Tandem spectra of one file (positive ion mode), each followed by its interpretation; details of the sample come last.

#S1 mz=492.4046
119.0903  7.31
149.0233  100.00 "C8H5O3+"
154.8732  7.57
156.1387  7.53 "C9H18NO+"
167.0338  23.73 "C8H7O4+"
230.2747  6.91
231.2417  6.40
235.1463  6.41
335.3263  6.23
353.3872  6.48
411.3421  14.76
420.3432  6.83
429.3553  52.69
447.3643  11.31
Call: Ion formula probably C30H54NO4+. Likely class: Benzene and substituted derivatives. (p = 0.82). RT 401 s.
Structure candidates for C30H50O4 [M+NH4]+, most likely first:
- 36% Diundecyl phthalate, CCCCCCCCCCCOC(=O)c1ccccc1C(=O)OCCCCCCCCCCC
- 6% bis(9-methyldecyl) benzene-1,2-dicarboxylate, CC(C)CCCCCCCCOC(=O)c1ccccc1C(=O)OCCCCCCCCC(C)C
- 5% bis(2-methyldecyl) benzene-1,2-dicarboxylate, CCCCCCCCC(C)COC(=O)c1ccccc1C(=O)OCC(C)CCCCCCCC
- 53% other

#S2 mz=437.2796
84.0449  3.63
85.1017  17.13 "C6H13+"
86.1052  4.69
127.1479  1.28
132.0811  2.08
149.0233  37.79 "C8H5O3+"
150.0267  17.68
159.0917  37.74 "C10H11N2+"
160.0757  39.89 "C10H10NO+"
167.0343  1.37
177.1022  19.46 "C10H13N2O+"
201.1022  25.02 "C12H13N2O+"
203.1434  4.23 "C14H19O+"
219.1128  98.39 "C12H15N2O2+"
219.1742  100.00 "C15H23O+"
Call: Ion formula probably C27H37N2O3+. (p = 0.79). RT 396 s.

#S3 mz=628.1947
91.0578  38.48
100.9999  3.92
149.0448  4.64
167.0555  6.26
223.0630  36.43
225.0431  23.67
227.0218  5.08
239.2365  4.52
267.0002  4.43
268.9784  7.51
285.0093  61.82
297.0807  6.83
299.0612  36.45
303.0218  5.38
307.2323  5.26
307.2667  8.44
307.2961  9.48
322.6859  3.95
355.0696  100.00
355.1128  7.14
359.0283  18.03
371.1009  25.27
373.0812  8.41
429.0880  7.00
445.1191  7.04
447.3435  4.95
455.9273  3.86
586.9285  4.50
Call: Reads as siloxane background ion. (p = 0.95). RT 451 s.

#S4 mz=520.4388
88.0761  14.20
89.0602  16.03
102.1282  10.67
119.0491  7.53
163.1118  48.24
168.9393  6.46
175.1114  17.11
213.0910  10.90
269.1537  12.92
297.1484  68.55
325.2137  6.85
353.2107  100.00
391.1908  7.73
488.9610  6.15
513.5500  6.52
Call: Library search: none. No formula scored well. By mass alone: 102.1282 C6H16N+, 89.0602 C4H9O2+, 88.0761 C4H10NO+. Commonly read as 89.0602 (polyethylene glycol unit), though other structures fit. RT 432 s.

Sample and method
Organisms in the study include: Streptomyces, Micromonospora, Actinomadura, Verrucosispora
Mass spectrometer: Q Exactive
Preparation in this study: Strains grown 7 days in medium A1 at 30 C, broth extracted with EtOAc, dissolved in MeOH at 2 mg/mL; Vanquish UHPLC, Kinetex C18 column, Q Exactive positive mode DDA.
Run details: time: 7 days; method: Q Exactive, C18, positive mode; material: bacterial culture crude extract; extract: ethyl acetate; medium: medium A1; strain: PTE-053
Project: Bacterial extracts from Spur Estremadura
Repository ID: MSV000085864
